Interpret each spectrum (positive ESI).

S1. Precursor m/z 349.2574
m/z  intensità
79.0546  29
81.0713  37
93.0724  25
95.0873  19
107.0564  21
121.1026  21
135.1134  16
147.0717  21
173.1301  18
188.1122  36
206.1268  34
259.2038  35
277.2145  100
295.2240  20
Best ion formula, uncertain: C18H37O6+. Observed at 15.4 min.

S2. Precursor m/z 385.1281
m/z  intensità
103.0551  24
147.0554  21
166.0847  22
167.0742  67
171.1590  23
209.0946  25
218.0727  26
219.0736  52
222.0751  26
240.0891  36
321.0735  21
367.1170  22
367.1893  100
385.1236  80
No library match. No formula scored well. Neutral losses: H2O to 367.1170. Fragments with one fitting formula: 103.0551 C8H7+. Observed at 15.4 min.

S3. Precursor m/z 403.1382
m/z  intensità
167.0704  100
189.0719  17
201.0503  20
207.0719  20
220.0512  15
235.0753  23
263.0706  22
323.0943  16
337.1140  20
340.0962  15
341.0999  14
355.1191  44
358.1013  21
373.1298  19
Best ion formula, uncertain: C21H23O8+. (p = 0.78). Observed at 15.4 min.
Peak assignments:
- 167.0704 C9H11O3+
- 235.0753 C16H11O2+
- 341.0999 C19H17O6+ loss of C2H6O2
- 355.1191 C20H19O6+ loss of CH4O2
- 373.1298 C20H21O7+ loss of CH2O

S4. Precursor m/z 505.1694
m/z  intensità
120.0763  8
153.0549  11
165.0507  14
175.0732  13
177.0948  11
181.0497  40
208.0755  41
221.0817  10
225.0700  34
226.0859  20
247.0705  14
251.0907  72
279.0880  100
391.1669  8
Best ion formula, uncertain: C25H29O11+. (p = 0.82). Observed at 15.4 min.
Peak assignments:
- 153.0549 C8H9O3+
- 181.0497 C9H9O4+
- 221.0817 C12H13O4+
- 251.0907 C13H15O5+
- 279.0880 C14H15O6+

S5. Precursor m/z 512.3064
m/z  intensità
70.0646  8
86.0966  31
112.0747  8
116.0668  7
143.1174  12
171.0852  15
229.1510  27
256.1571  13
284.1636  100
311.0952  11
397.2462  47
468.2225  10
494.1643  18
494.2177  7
Best ion formula, uncertain: C24H42N5O7+. (p = 0.60). Observed at 15.4 min.
Peak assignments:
- 70.0646 C4H8N+
- 86.0966 C5H12N+
- 143.1174 C7H15N2O+
- 397.2462 C19H33N4O5+

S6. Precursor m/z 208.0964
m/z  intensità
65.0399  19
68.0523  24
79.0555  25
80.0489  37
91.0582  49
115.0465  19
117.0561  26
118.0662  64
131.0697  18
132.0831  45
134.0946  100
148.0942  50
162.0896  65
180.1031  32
Composition C11H14NO3+; not identified further. This scan alone may not settle the call. Observed at 15.4 min.

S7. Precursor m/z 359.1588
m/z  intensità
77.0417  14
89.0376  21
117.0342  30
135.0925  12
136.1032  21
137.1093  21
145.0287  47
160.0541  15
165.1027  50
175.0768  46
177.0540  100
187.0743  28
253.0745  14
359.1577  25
Best ion formula, uncertain: C19H23N2O5+. (p = 0.57). Observed at 15.4 min.
Peak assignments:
- 89.0376 C7H5+
- 117.0342 C8H5O+
- 135.0925 C8H11N2+
- 145.0287 C9H5O2+
- 165.1027 C9H13N2O+
- 175.0768 C11H11O2+
- 177.0540 C10H9O3+
- 187.0743 C12H11O2+
- 359.1577 C19H23N2O5+ (precursor)

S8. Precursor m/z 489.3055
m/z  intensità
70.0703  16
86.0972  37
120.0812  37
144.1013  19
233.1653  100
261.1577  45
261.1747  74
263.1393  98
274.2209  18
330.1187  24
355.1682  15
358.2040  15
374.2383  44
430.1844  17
Best ion formula, uncertain: C26H41N4O5+. (p = 0.81). Observed at 15.4 min.
Peak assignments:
- 86.0972 C5H12N+
- 120.0812 C8H10N+
- 144.1013 C7H14NO2+
- 233.1653 C14H21N2O+
- 263.1393 C14H19N2O3+

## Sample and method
Source given for the study: vinegar
Mass spectrometer: Agilent 5977B,  TripleTOF5600
Sample: material: commercial vinegar
Project: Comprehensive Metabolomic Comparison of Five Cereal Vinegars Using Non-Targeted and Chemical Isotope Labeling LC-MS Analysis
